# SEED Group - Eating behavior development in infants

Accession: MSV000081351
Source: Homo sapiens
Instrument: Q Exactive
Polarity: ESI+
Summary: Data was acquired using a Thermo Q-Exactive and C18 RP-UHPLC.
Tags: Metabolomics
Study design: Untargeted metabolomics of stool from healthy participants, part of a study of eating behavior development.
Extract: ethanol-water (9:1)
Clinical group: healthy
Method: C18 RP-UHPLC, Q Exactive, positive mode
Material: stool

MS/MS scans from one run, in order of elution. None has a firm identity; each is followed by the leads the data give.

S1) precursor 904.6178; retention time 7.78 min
strong (>30%): 283.2626 [C18H35O2+]
medium (5-30%): 87.0441 [C4H7O2+] 89.0597 [C4H9O2+] 103.0389 [C4H7O3+] 133.0859 284.2659
weak (<5%): 95.0855 131.0703 177.1121
Assignment: C44H90NO17+; most likely C44H86O17 as [M+NH4]+. No structure assigned. (p = 0.89).
Possible structures for C44H86O17 [M+NH4]+ (probability): CCCCCCCCCCCCCCCC(=O)OCCOCCOCCOCCOCCOCCOCCOCCOCCOCCOCCOCCOCCOCC(=O)O (in silico) (19%); other (81%)

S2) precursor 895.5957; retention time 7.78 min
strong (>30%): 895.5970 [C44H88NaO16+ (precursor)]
medium (5-30%): 89.0598 [C4H9O2+] 133.0854 283.2618 [C18H35O2+] 284.2661 285.2686 639.3525 [C28H56NaO14+]
weak (<5%): 67.0546 [C5H7+] 81.0699 [C6H9+] 87.0440 [C4H7O2+] 93.0698 [C7H9+] 95.0855 [C7H11+] 131.0853 [C10H11+] 159.1163 [C12H15+]
Assignment: Tentatively CCCCCCCCCCCCCCCC(=O)OCCOCCOCCOCCOCCOCCOCCOCCOCCOCCOCCOCCOCCOCCO or a related isomer (C44H88O16, [M+Na]+). This ion alone may not settle the call. (p = 0.57)

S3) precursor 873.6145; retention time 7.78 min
strong (>30%): 283.2626 [C18H35O2+]
medium (5-30%): 89.0597 [C4H9O2+] 133.0859 284.2659
weak (<5%): 57.0703 71.0857 87.0441 [C4H7O2+] 95.0854 177.1121
Assignment: Tentatively CCCCCCCCCCCCCCCC(=O)OCCOCCOCCOCCOCCOCCOCCOCCOCCOCCOCCOCCOCCOCCO or a related isomer (C44H88O16, [M+H]+). (p = 0.63).
Possible structures for C44H88O16 [M+H]+ (probability): CCCCCCCCCCCCCCCC(=O)OCCOCCOCCOCCOCCOCCOCCOCCOCCOCCOCCOCCOCCOCCO (63%); other (37%)

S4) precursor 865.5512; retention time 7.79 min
strong (>30%): 67.0546 [C5H7+] 79.0544 [C6H7+] 81.0700 [C6H9+] 87.0441 [C4H7O2+] 89.0597 [C4H9O2+] 95.0855 [C7H11+] 133.0858 865.5490 [C42H82NaO16+ (precursor)]
medium (5-30%): 71.0858 [C5H11+] 91.0542 [C7H7+] 105.0698 [C8H9+] 107.0855 [C8H11+] 121.1011 [C9H13+] 131.0858 [C10H11+]
Assignment: C42H82NaO16+; most likely C42H82O16 as [M+Na]+. No structure assigned. Class: Carboxylic acids and derivatives. This ion alone may not settle the call. (p = 0.86)

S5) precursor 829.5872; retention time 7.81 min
strong (>30%): 283.2625 [C18H35O2+]
medium (5-30%): 89.0597 [C4H9O2+] 133.0858 284.2658
weak (<5%): 57.0703 59.0495 87.0441 177.1121
Assignment: Tentatively CCCCCCCCCCCCCCCC(=O)OCCOCCOCCOCCOCCOCCOCCOCCOCCOCCOCCOCCOCCO or a related isomer (C42H84O15, [M+H]+). (p = 0.66).
Possible structures for C42H84O15 [M+H]+ (probability): CCCCCCCCCCCCCCCC(=O)OCCOCCOCCOCCOCCOCCOCCOCCOCCOCCOCCOCCOCCO (66%); other (34%)

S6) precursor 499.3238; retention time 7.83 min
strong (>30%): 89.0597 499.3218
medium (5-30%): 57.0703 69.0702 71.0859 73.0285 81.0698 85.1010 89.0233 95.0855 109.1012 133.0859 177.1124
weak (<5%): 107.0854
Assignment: Candidate ion formulas, none certain: C27H47O8+ (score 0.18, explains 92%); C25H48NaO8+ (score 0.15, explains 96%). By mass alone: 109.1012 C8H13+, 107.0854 C8H11+, 95.0855 C7H11+, 89.0597 C4H9O2+, 89.0233 C3H5O3+, 85.1010 C6H13+, 81.0698 C6H9+, 73.0285 C3H5O2+, 71.0859 C5H11+, 69.0702 C5H9+, 57.0703 C4H9+. Commonly read as 89.0597 (polyethylene glycol unit), though other structures fit.

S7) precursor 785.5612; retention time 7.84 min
strong (>30%): 283.2627 [C18H35O2+]
medium (5-30%): 89.0597 [C4H9O2+] 133.0859 284.2659
weak (<5%): 87.0441 177.1121
Assignment: Likely CCCCCCCCCCCCCCCC(=O)OCCOCCOCCOCCOCCOCCOCCOCCOCCOCCOCCOCCO or a close isomer (C40H80O14, [M+H]+). (p = 0.72).
Possible structures for C40H80O14 [M+H]+ (probability): CCCCCCCCCCCCCCCC(=O)OCCOCCOCCOCCOCCOCCOCCOCCOCCOCCOCCOCCO (72%); other (28%)

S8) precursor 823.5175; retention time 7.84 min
strong (>30%): 67.0546 [C5H7+] 81.0699 [C6H9+] 87.0441 [C4H7O2+] 89.0597 [C4H9O2+] 133.0859 823.5175 [C40H80KO14+ (precursor)]
medium (5-30%): 57.0704 [C4H9+] 71.0859 [C5H11+] 79.0543 [C6H7+] 91.0542 [C7H7+] 93.0697 [C7H9+] 95.0855 [C7H11+] 119.0856 [C9H11+] 131.0858 [C10H11+]
Assignment: Tentatively CCCCCCCCCCCCCCCC(=O)OCCOCCOCCOCCOCCOCCOCCOCCOCCOCCOCCOCCO or a related isomer (C40H80O14, [M+K]+). This ion alone may not settle the call. (p = 0.62)

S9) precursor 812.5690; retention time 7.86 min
strong (>30%): 215.1278 [C11H19O4+] 255.2316 [C16H31O2+] 552.5347 [C35H70NO3+]
medium (5-30%): 67.0545 [C5H7+] 81.0700 [C6H9+] 89.0597 [C4H9O2+] 95.0855 [C7H11+] 97.1012 [C7H13+] 256.2351 326.3048 [C20H40NO2+] 553.5374
weak (<5%): 83.0856 [C6H11+] 109.1011 [C8H13+] 259.1534 [C13H23O5+]
Assignment: Best ion formula, uncertain: C41H82NO14+. A better scan would help confirm this. (p = 0.83)

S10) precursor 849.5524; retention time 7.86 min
strong (>30%): 87.0442 [C4H7O2+] 89.0597 [C4H9O2+] 133.0858 849.5552 [C42H82NaO15+ (precursor)]
medium (5-30%): 57.0703 [C4H9+] 59.0495 [C3H7O+] 71.0858 [C5H11+] 79.0543 [C6H7+] 81.0699 [C6H9+] 91.0542 [C7H7+] 93.0697 [C7H9+] 95.0854 [C7H11+] 105.0697 [C8H9+] 171.1381 [C10H19O2+]
Assignment: Tentatively CCCCCCCCCC(=O)OCCOCCOCCOCCOCCOCCOCCOCCOCCOCCOCCOCCOC(=O)CCCCCCC or a related isomer (C42H82O15, [M+Na]+). This ion alone may not settle the call. (p = 0.52)

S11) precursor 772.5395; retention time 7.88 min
strong (>30%): 89.0597 [C4H9O2+] 283.2625 [C18H35O2+] 341.2689 [C20H37O4+]
medium (5-30%): 57.0703 [C4H9+] 59.0495 [C3H7O+] 71.0858 [C5H11+] 81.0700 [C6H9+] 87.0442 [C4H7O2+] 103.0390 [C4H7O3+] 133.0859 171.1378 [C10H19O2+] 177.1120 [C8H17O4+] 184.0734 [C9H12O4+•] 284.2655
Assignment: Tentatively CCCCCCCCCCCCCCCC(=O)OCCOCCOCCOCCOCCOCCOCCOCCOCCOCCOCC(=O)O or a related isomer (C38H74O14, [M+NH4]+). Class: Carboxylic acids and derivatives. A better scan would help confirm this. (p = 0.66).
Possible structures for C38H74O14 [M+NH4]+ (probability): CCCCCCCCCCCCCCCC(=O)OCCOCCOCCOCCOCCOCCOCCOCCOCCOCCOCC(=O)O (66%); other (34%)

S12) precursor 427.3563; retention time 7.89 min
strong (>30%): 165.0910 [C10H13O2+]
medium (5-30%): 57.0703 [C4H9+] 69.0701 [C5H9+] 81.0700 [C6H9+] 83.0856 [C6H11+] 95.0855 [C7H11+] 97.1011 [C7H13+] 149.0961 [C10H13O+] 163.1117 [C11H15O+] 177.0909 [C11H13O2+] 191.1065 [C12H15O2+] 203.1064 [C13H15O2+] 205.1222 [C13H17O2+] 427.3571 [C29H47O2+ (precursor)]
Assignment: C29H47O2+; most likely C29H46O2 as [M+H]+. No structure assigned. Class: Prenol lipids. (p = 0.85).
Possible structures for C29H46O2 [M+H]+ (probability): CC(C)=CCCC(C)=CCCC(C)CCCC1(C)CCc2c(C)c(O)c(C)c(C)c2O1 (49%); other (51%)

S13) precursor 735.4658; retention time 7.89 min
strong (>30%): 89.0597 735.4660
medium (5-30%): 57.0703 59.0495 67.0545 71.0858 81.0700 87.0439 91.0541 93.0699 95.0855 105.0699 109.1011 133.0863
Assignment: Candidate ion formulas, none certain: C41H67O11+ (score 0.52, explains 100%). Top candidate: [M+H]+ of C41H66O11. Assuming C41H67O11+: assigned ions: 109.1011 C8H13+, 105.0699 C8H9+, 95.0855 C7H11+, 93.0699 C7H9+, 91.0541 C7H7+, 87.0439 C4H7O2+, 81.0700 C6H9+, 71.0858 C5H11+, 67.0545 C5H7+, 59.0495 C3H7O+, 57.0703 C4H9+.

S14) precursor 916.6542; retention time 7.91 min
strong (>30%): 89.0597 [C4H9O2+] 309.2780 [C20H37O2+]
medium (5-30%): 81.0699 [C6H9+] 87.0441 [C4H7O2+] 95.0854 [C7H11+] 133.0859 177.1122 [C8H17O4+] 310.2813
weak (<5%): 67.0545 69.0701 83.0856 93.0697 121.1011 353.3056
Assignment: Likely CCCCCCCCC=CCCCCCCCC(=O)OCCOCCOCCOCCOCCOCCOCCOCCOCCOCCOCCOCCOCCOCCO or a close isomer (C46H90O16, [M+NH4]+). (p = 0.73).
Possible structures for C46H90O16 [M+NH4]+ (probability): CCCCCCCCC=CCCCCCCCC(=O)OCCOCCOCCOCCOCCOCCOCCOCCOCCOCCOCCOCCOCCOCCO (73%); other (27%)

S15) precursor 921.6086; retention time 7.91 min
strong (>30%): 67.0546 [C5H7+] 79.0543 [C6H7+] 81.0700 [C6H9+] 87.0440 [C4H7O2+] 89.0597 [C4H9O2+] 91.0543 [C7H7+] 93.0698 [C7H9+] 95.0855 [C7H11+] 119.0855 [C9H11+] 131.0854 [C10H11+] 133.0858 133.1010
medium (5-30%): 107.0852 [C8H11+] 117.0695 [C9H9+]
Assignment: Likely CCCCCCCCC=CCCCCCCCC(=O)OCCOCCOCCOCCOCCOCCOCCOCCOCCOCCOCCOCCOCCOCCO or a close isomer (C46H90O16, [M+Na]+). This ion alone may not settle the call. (p = 0.70)

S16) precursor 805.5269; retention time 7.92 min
strong (>30%): 67.0545 [C5H7+] 81.0700 [C6H9+] 89.0597 [C4H9O2+] 93.0698 [C7H9+] 95.0855 [C7H11+] 119.0853 [C9H11+] 121.1011 [C9H13+] 133.0856 133.1012 135.1169 [C10H15+] 367.3358 [C27H43+] 805.5266 [C40H78NaO14+ (precursor)]
medium (5-30%): 109.1011 [C8H13+] 147.1168 [C11H15+]
Assignment: C40H78NaO14+; most likely C40H78O14 as [M+Na]+. No structure assigned. This ion alone may not settle the call. (p = 0.73)

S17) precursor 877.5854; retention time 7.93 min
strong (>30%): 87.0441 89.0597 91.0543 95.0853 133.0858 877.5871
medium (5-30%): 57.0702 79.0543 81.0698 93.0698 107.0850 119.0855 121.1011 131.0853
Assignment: By mass alone: 131.0853 C10H11+, 121.1011 C9H13+, 119.0855 C9H11+, 107.0850 C8H11+, 95.0853 C7H11+, 93.0698 C7H9+, 91.0543 C7H7+, 89.0597 C4H9O2+, 87.0441 C4H7O2+, 81.0698 C6H9+, 79.0543 C6H7+, 57.0702 C4H9+. Commonly read as 91.0543 (benzyl or tropylium), 89.0597 (polyethylene glycol unit), though other structures fit.

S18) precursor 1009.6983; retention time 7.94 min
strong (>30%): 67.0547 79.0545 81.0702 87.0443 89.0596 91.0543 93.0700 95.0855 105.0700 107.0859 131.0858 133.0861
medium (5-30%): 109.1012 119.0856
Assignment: By mass alone: 131.0858 C10H11+, 119.0856 C9H11+, 109.1012 C8H13+, 107.0859 C8H11+, 105.0700 C8H9+, 95.0855 C7H11+, 93.0700 C7H9+, 91.0543 C7H7+, 89.0596 C4H9O2+, 87.0443 C4H7O2+, 81.0702 C6H9+, 79.0545 C6H7+, 67.0547 C5H7+. Commonly read as 91.0543 (benzyl or tropylium), 89.0596 (polyethylene glycol unit), though other structures fit.

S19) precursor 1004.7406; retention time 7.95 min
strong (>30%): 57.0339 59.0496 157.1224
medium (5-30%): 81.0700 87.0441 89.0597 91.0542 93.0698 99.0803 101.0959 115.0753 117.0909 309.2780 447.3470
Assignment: By mass alone: 157.1224 C9H17O2+, 93.0698 C7H9+, 91.0542 C7H7+, 89.0597 C4H9O2+, 87.0441 C4H7O2+, 81.0700 C6H9+, 59.0496 C3H7O+, 57.0339 C3H5O+.

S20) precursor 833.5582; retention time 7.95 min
strong (>30%): 833.5592 [C42H82NaO14+ (precursor)]
medium (5-30%): 67.0545 [C5H7+] 81.0698 [C6H9+] 87.0440 [C4H7O2+] 89.0597 [C4H9O2+] 93.0698 [C7H9+] 133.0862 551.3038
weak (<5%): 71.0493 [C4H7O+] 79.0544 [C6H7+] 91.0542 [C7H7+] 95.0854 [C7H11+] 109.1013 [C8H13+] 283.0194
Assignment: Best ion formula, uncertain: C42H82NaO14+. This ion alone may not settle the call. (p = 0.70)

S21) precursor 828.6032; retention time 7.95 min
strong (>30%): 89.0597 [C4H9O2+] 309.2781 [C20H37O2+]
medium (5-30%): 133.0859 310.2814
weak (<5%): 67.0546 69.0702 [C5H9+] 81.0700 83.0856 87.0441 [C4H7O2+] 95.0855 97.1011 109.1011 177.1122 [C8H17O4+] 353.3050
Assignment: Tentatively CCCCCCCCC=CCCCCCCCC(=O)OCCOCCOCCOCCOCCOCCOCCOCCOCCOCCOCCOCCO or a related isomer (C42H82O14, [M+NH4]+). (p = 0.69).
Possible structures for C42H82O14 [M+NH4]+ (probability): CCCCCCCCC=CCCCCCCCC(=O)OCCOCCOCCOCCOCCOCCOCCOCCOCCOCCOCCOCCO (69%); other (31%)

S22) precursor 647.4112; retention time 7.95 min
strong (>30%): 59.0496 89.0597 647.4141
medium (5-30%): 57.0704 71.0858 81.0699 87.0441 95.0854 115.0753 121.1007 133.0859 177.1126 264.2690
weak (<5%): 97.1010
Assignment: Candidate ion formulas, none certain: C32H59N2O11+ (score 0.09, explains 97%). By mass alone: 121.1007 C9H13+, 97.1010 C7H13+, 95.0854 C7H11+, 89.0597 C4H9O2+, 87.0441 C4H7O2+, 81.0699 C6H9+, 71.0858 C5H11+, 59.0496 C3H7O+, 57.0704 C4H9+. Commonly read as 89.0597 (polyethylene glycol unit), though other structures fit.

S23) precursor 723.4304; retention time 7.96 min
strong (>30%): 89.0597 [C4H9O2+] 309.2780 [C20H37O2+]
medium (5-30%): 67.0545 [C5H7+] 69.0703 [C5H9+] 81.0700 [C6H9+] 83.0856 [C6H11+] 87.0441 [C4H7O2+] 93.0698 [C7H9+] 95.0855 [C7H11+] 109.1012 [C8H13+] 121.1010 [C9H13+] 133.0859 310.2816 723.4292 [C39H63O12+ (precursor)]
Assignment: Best ion formula, uncertain: C39H63O12+. A better scan would help confirm this. (p = 0.76)

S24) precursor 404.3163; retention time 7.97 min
strong (>30%): 95.0856 [C7H11+] 120.0808 [C8H10N+] 166.0863 [C9H12NO2+]
medium (5-30%): 57.0703 [C4H9+] 69.0702 [C5H9+] 81.0700 [C6H9+] 83.0858 [C6H11+] 97.1011 [C7H13+] 109.1012 [C8H13+] 111.1166 [C8H15+] 123.1167 [C9H15+] 137.1323 [C10H17+] 255.2321 [C16H31O2+] 283.2634 [C18H35O2+]
Assignment: Likely Phe-C16:0, CCCCCCCCCCCCCCCC(=O)NC(Cc1ccccc1)C(=O)O or a close isomer (C25H41NO3, [M+H]+). Class: Carboxylic acids and derivatives. A better scan would help confirm this. (p = 0.76).
Possible structures for C25H41NO3 [M+H]+ (probability): Phe-C16:0, CCCCCCCCCCCCCCCC(=O)NC(Cc1ccccc1)C(=O)O (76%); other (24%)

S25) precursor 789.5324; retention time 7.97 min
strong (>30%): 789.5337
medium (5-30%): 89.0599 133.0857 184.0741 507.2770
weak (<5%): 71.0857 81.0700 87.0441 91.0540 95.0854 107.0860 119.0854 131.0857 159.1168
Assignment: By mass alone: 159.1168 C12H15+, 131.0857 C10H11+, 119.0854 C9H11+, 107.0860 C8H11+, 95.0854 C7H11+, 91.0540 C7H7+, 89.0599 C4H9O2+, 87.0441 C4H7O2+, 81.0700 C6H9+, 71.0857 C5H11+. Commonly read as 89.0599 (polyethylene glycol unit), though other structures fit.

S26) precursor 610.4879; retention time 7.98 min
strong (>30%): 283.2626 [C18H35O2+]
medium (5-30%): 59.0495 [C3H7O+] 81.0700 [C6H9+] 87.0441 [C4H7O2+] 89.0597 95.0855 [C7H11+] 109.1014 [C8H13+] 133.0859 284.2658 543.3855
weak (<5%): 57.0703 [C4H9+] 67.0544 [C5H7+] 71.0857 [C5H11+] 121.1009 [C9H13+]
Assignment: C32H68NO9+; most likely C32H64O9 as [M+NH4]+. No structure assigned. (p = 0.74).
Possible structures for C32H64O9 [M+NH4]+ (probability): CCCCCCCCCCCCCCCC(=O)OCCOCCOCCOCCOCCOCCOCCOCC (49%); CCCCCCCCCCCCCCCCCC(=O)OCCOCCOCCOCCOCCOCCOCCO (8%); other (43%)

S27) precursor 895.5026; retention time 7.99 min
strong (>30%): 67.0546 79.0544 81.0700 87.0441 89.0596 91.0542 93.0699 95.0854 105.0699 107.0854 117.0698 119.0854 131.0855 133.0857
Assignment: By mass alone: 131.0855 C10H11+, 119.0854 C9H11+, 117.0698 C9H9+, 107.0854 C8H11+, 105.0699 C8H9+, 95.0854 C7H11+, 93.0699 C7H9+, 91.0542 C7H7+, 89.0596 C4H9O2+, 87.0441 C4H7O2+, 81.0700 C6H9+, 79.0544 C6H7+, 67.0546 C5H7+. Commonly read as 91.0542 (benzyl or tropylium), 89.0596 (polyethylene glycol unit), though other structures fit.

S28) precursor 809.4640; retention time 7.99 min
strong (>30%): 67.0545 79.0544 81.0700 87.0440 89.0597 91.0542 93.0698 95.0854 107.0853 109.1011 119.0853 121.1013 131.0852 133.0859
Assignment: By mass alone: 131.0852 C10H11+, 121.1013 C9H13+, 119.0853 C9H11+, 109.1011 C8H13+, 107.0853 C8H11+, 95.0854 C7H11+, 93.0698 C7H9+, 91.0542 C7H7+, 89.0597 C4H9O2+, 87.0440 C4H7O2+, 81.0700 C6H9+, 79.0544 C6H7+, 67.0545 C5H7+. Commonly read as 91.0542 (benzyl or tropylium), 89.0597 (polyethylene glycol unit), though other structures fit.

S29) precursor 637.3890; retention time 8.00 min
strong (>30%): 59.0496 [C3H7O+] 255.2315 [C16H31O2+] 637.3912 [C33H58NaO10+ (precursor)]
medium (5-30%): 67.0545 [C5H7+] 81.0700 [C6H9+] 89.0596 [C4H9O2+] 95.0854 [C7H11+] 115.0753 [C6H11O2+] 117.0909 [C6H13O2+] 215.1277 [C11H19O4+] 256.2354 457.3284 [C27H46NaO4+] 517.3486 [C29H50NaO6+] 577.3712 [C31H54NaO8+ (C2H4O2 lost)]
Assignment: Best ion formula, uncertain: C33H58NaO10+. This spectrum alone may not be enough to confirm it. (p = 0.64)
